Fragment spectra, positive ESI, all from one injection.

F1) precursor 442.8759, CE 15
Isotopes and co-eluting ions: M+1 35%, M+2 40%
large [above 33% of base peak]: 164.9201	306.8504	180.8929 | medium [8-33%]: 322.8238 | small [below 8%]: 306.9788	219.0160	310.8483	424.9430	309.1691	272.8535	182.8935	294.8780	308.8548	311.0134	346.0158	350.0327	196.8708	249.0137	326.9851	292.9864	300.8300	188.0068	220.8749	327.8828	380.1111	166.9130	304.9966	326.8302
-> Reads as inorganic or metal-containing ion. Retention time: 0.6 min.

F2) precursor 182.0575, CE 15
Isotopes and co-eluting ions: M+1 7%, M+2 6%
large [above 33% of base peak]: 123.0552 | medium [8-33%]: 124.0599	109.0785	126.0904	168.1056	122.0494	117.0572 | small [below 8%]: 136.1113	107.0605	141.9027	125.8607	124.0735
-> Ion formula probably C7H13KNO2+. Another ion of the same compound would help confirm this. Some main peaks are unassigned, so the spectrum may be mixed. Retention time: 0.8 min.

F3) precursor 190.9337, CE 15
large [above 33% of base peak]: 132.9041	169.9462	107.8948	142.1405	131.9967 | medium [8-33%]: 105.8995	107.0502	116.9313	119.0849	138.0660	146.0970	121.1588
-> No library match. Formula: undetermined. Retention time: 0.2 min.

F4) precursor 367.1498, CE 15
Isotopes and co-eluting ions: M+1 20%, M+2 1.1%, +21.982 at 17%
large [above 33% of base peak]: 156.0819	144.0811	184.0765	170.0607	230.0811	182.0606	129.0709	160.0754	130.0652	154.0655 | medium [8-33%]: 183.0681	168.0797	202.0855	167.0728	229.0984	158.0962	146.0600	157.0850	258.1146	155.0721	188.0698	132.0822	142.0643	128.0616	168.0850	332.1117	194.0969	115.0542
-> Possibly a dimer of the ion at 184.0765. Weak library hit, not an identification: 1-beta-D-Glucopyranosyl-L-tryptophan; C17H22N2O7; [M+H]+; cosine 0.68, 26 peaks. Formula candidates: C17H23N2O7+ 0.48. Precursor loses H2O + NH3 to 332.1117. Fragments with one fitting formula: 156.0819 C11H10N+, 144.0811 C10H10N+, 130.0652 C9H8N+, 129.0709 C10H9+, 115.0542 C9H7+. Retention time: 1.0 min.

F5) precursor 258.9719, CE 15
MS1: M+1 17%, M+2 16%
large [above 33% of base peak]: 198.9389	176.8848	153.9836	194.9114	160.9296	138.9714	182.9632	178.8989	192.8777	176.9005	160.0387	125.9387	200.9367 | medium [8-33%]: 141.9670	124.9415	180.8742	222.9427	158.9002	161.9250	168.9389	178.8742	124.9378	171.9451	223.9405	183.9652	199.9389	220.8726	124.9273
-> Reads as inorganic or metal-containing ion. This scan alone may not settle the call. Retention time: 0.6 min.

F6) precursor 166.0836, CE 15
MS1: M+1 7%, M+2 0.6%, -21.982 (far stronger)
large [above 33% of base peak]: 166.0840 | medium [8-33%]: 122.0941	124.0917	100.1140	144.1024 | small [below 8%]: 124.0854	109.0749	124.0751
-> Ion formula probably C7H13NNaO2+. Retention time: 0.7 min.

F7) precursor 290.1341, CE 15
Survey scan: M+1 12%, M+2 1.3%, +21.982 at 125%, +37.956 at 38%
large [above 33% of base peak]: 129.1024 [C6H13N2O+]	145.0626	118.0845	127.0509 [C5H7N2O2+]	226.1181 [C10H16N3O3+] | medium [8-33%]: 119.0892	128.0353 [C5H6NO3+]	154.1901	117.0658 [C4H9N2O2+]	175.1052	127.0444	265.8537	275.0581	102.1134	206.0898	146.0939	114.0665 [C4H8N3O+]	189.0506 [C6H9N2O5+]	219.1369	233.9698	145.0555	100.0743	156.0778 [C6H10N3O2+]	230.0756 [C8H12N3O5+]	152.0598	205.1202 [C8H17N2O4+]	209.1104	148.0766 [C9H10NO+]
-> Ion formula probably C11H20N3O6+. Retention time: 0.9 min.
Chance of each structure for C11H19N3O6 [M+H]+: Asp-Gly-Val, CC(C)C(NC(=O)CNC(=O)C(N)CC(=O)O)C(=O)O: 0.29; Gly-Asp-Val, CC(C)C(NC(=O)C(CC(=O)O)NC(=O)CN)C(=O)O: 0.09; none of these: 0.62

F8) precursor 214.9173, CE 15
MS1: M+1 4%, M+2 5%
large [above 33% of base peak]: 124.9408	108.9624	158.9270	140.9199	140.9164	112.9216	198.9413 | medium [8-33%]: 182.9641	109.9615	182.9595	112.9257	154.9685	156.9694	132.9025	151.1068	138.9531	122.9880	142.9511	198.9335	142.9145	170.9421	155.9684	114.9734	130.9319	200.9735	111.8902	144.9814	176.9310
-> Reads as inorganic or metal-containing ion. This scan alone may not settle the call. Retention time: 0.6 min.

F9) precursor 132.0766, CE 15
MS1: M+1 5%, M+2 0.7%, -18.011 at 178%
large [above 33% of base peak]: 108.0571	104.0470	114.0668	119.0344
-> Ion formula C4H10N3O2+; adduct and structure open. This scan alone may not settle the call. Some main peaks are unassigned, so the spectrum may be mixed. Retention time: 0.9 min.

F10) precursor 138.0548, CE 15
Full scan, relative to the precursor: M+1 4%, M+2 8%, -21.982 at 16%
large [above 33% of base peak]: 138.0541 [precursor] | medium [8-33%]: 119.0353	125.0471 | small [below 8%]: 110.0605 [C6H8NO+]	123.0581	136.0394	123.0629	120.0346	110.0357	120.0209
-> Ion formula probably C7H8NO2+. Retention time: 0.8 min.

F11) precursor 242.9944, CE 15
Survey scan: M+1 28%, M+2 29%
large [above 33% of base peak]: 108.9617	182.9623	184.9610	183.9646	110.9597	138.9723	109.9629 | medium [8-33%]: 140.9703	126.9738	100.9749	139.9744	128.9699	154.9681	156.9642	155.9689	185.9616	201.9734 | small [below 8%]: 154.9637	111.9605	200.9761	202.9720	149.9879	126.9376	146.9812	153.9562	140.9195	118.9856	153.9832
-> Reads as inorganic or metal-containing ion. Retention time: 0.6 min.

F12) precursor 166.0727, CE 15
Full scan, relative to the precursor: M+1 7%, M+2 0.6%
large [above 33% of base peak]: 149.0461 [C6H5N4O+]	166.0723 [precursor] | medium [8-33%]: 135.0309 [C5H3N4O+]	124.0503 [C5H6N3O+]	150.0488 | small [below 8%]: 110.0349 [C4H4N3O+]	121.0504 [C5H5N4+]	109.0512 [C4H5N4+]	123.0673	107.0235	141.0416	125.0532
-> [M+H]+ of C6H7N5O; a weak lead is 1-Methylguanine, Cn1c(N)nc2nc[nH]c2c1=O or something close to it. Likely class: Imidazopyrimidines. Retention time: 1.0 min.
Chance of each structure for C6H7N5O [M+H]+: 1-Methylguanine, Cn1c(N)nc2nc[nH]c2c1=O: 0.21; O6-MeG, COc1nc(N)nc2nc[nH]c12: 0.12; Cn1c(=O)[nH]c2[nH]cnc2c1=N: 0.12; none of these: 0.55

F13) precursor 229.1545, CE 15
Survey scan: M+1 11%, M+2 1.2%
large [above 33% of base peak]: 229.1546 [precursor]	142.0862 [C7H12NO2+] | small [below 8%]: 143.0888	188.1037	114.0910 [C6H12NO+]	114.0551	124.1654	116.0706	170.0825	213.1815	136.8998
-> [M]+ of C11H21N2O3; best candidate, uncertain: Tmap, CC(C(=O)N1CCCC1C(=O)[O-])[N+](C)(C)C. This scan alone may not settle the call. Retention time: 0.8 min.
Chance of each structure for C11H20N2O3 [M]+: Tmap, CC(C(=O)N1CCCC1C(=O)[O-])[N+](C)(C)C: 0.63; none of these: 0.37

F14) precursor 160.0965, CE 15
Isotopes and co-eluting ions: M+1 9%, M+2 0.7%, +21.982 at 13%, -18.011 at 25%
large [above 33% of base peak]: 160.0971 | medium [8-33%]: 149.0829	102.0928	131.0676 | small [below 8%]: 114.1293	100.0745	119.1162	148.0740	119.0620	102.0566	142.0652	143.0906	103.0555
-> Ion formula probably C7H14NO3+. This scan alone may not settle the call. Retention time: 0.9 min.

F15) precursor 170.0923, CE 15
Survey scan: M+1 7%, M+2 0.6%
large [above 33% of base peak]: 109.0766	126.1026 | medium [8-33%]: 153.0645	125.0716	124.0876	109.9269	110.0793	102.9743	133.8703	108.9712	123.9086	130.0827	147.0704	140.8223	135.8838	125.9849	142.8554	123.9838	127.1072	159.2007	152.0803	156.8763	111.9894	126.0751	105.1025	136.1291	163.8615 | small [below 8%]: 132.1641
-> Ion formula C7H12N3O2+; adduct and structure open. Retention time: 0.6 min.

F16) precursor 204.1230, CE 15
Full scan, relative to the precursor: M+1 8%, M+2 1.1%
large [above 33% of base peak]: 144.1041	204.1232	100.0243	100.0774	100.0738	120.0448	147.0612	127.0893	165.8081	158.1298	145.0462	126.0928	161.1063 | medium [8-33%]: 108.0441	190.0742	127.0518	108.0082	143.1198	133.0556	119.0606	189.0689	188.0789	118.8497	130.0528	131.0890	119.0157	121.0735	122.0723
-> Ion formula probably C9H18NO4+. This scan alone may not settle the call. Some main peaks are unassigned, so the spectrum may be mixed. Retention time: 0.8 min.

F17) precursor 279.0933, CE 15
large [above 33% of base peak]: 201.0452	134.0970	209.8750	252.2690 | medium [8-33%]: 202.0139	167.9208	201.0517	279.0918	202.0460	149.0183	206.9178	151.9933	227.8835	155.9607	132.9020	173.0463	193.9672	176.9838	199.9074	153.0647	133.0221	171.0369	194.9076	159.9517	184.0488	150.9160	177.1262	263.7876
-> Ion formula C18H16OP+; adduct and structure open. This scan alone may not settle the call. Some main peaks are unassigned, so the spectrum may be mixed. The spectrum may be mixed. Retention time: 0.4 min.

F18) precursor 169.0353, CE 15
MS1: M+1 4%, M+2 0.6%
large [above 33% of base peak]: 141.0401 [C4H5N4O2+]	169.0359 [precursor]	152.0088 | medium [8-33%]: 109.0758	124.0150 [C4H2N3O2+]	126.0290 [C4H4N3O2+]	123.0656	135.8416	125.0679	156.0617	124.0219	109.0050	127.0980	167.0733	135.0530	125.0748 | small [below 8%]: 124.0903	142.0431	160.0726	128.9583	114.0296 [C3H4N3O2+]	109.9153	125.1400	129.0761
-> [M+H]+ of C5H4N4O3, probably Uric acid, O=c1[nH]c(=O)c2[nH]c(O)nc2[nH]1. Likely class: Imidazopyrimidines. Retention time: 0.9 min.
Chance of each structure for C5H4N4O3 [M+H]+: Uric acid, O=c1[nH]c(=O)c2[nH]c(O)nc2[nH]1: 0.84; 2,4-dihydro-1H-pyrazolo[4,3-d]pyrimidine-3,5,7-trione, O=c1[nH]c(=O)c2[nH][nH]c(=O)c2[nH]1: 0.03; none of these: 0.13

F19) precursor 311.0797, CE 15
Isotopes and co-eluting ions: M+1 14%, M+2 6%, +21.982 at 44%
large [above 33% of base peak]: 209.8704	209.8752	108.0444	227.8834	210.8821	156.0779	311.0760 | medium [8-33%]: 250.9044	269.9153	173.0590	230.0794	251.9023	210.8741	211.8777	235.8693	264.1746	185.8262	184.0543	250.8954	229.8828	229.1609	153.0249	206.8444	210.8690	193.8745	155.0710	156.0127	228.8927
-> Ion formula C12H15N4O4S+; adduct and structure open. This scan alone may not settle the call. Some main peaks are unassigned, so the spectrum may be mixed. Retention time: 0.4 min.

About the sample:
Acquired on: Waters SYNAPT G2-S
